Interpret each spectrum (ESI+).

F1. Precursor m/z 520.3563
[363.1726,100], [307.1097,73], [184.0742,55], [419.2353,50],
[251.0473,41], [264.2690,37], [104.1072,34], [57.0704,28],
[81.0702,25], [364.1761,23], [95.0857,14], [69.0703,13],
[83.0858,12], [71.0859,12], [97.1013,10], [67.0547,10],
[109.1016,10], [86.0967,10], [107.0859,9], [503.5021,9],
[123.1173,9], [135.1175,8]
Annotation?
By mass alone: 135.1175 C10H15+, 123.1173 C9H15+, 109.1016 C8H13+, 107.0859 C8H11+, 104.1072 C5H14NO+, 97.1013 C7H13+, 95.0857 C7H11+, 86.0967 C5H12N+, 83.0858 C6H11+, 81.0702 C6H9+, 71.0859 C5H11+, 69.0703 C5H9+, 67.0547 C5H7+, 57.0704 C4H9+. Possible markers: 104.1072 (choline). Retention time: 369 s.

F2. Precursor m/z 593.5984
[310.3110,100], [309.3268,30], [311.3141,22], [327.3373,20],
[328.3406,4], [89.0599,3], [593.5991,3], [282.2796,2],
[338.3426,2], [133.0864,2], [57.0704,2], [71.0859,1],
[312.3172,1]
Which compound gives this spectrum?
[M+H]+ of C38H76N2O2; probably CCCCCCCCCCCCCCCCCC(=O)NCCNC(=O)CCCCCCCCCCCCCCCCC or a near isomer. Class: Fatty Acyls. Confidence 0.75. Retention time: 370 s.
Structure candidates for C38H76N2O2 [M+H]+, most likely first: CCCCCCCCCCCCCCCCCC(=O)NCCNC(=O)CCCCCCCCCCCCCCCCC, p=0.75 | something else, p=0.25
Peak formulas, by exact mass: 593.5991: C38H77N2O2+ (precursor) | 327.3373: C20H43N2O+ | 310.3110: C20H40NO+ | 309.3268: C20H41N2+

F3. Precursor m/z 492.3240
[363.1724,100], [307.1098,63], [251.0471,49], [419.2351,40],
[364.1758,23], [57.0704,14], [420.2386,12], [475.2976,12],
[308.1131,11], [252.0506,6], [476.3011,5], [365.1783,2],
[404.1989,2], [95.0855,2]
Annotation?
[M+NH4]+ of C28H43O4P; best candidate, uncertain: bis(2,4-ditert-butylphenyl) hydrogen phosphate, CC(C)(C)c1ccc(OP(=O)(O)Oc2ccc(C(C)(C)C)cc2C(C)(C)C)c(C(C)(C)C)c1. Confidence 0.64. Retention time: 370 s.
Structure candidates for C28H43O4P [M+NH4]+, most likely first: bis(2,4-ditert-butylphenyl) hydrogen phosphate, CC(C)(C)c1ccc(OP(=O)(O)Oc2ccc(C(C)(C)C)cc2C(C)(C)C)c(C(C)(C)C)c1, p=0.64 | bis(2,6-ditert-butylphenyl) hydrogen phosphate, CC(C)(C)c1cccc(C(C)(C)C)c1OP(=O)(O)Oc1c(C(C)(C)C)cccc1C(C)(C)C, p=0.04 | bis(3,5-ditert-butylphenyl) hydrogen phosphate, CC(C)(C)c1cc(OP(=O)(O)Oc2cc(C(C)(C)C)cc(C(C)(C)C)c2)cc(C(C)(C)C)c1, p=0.03 | something else, p=0.29
Peak formulas, by exact mass: 475.2976: C28H44O4P+ (NH3 lost) | 419.2351: C24H36O4P+ (C4H11N lost) | 363.1724: C20H28O4P+ | 307.1098: C16H20O4P+ | 251.0471: C12H12O4P+ | 57.0704: C4H9+

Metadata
Species: Mus musculus
Instrument: Q-Exactive
Preparation in this study: Fecal pellets extracted in 50:50 methanol-water, dried, resuspended; Vanquish UPLC with C18 Kinetex column, Q Exactive, water/acetonitrile with 0.1% formic acid.
Study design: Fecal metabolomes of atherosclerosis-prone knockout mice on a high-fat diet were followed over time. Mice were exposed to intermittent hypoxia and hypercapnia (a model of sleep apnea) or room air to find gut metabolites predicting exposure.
Material: feces
Title: assorted dataset
Keywords: hypoxia atherosclerosis sleep apnea
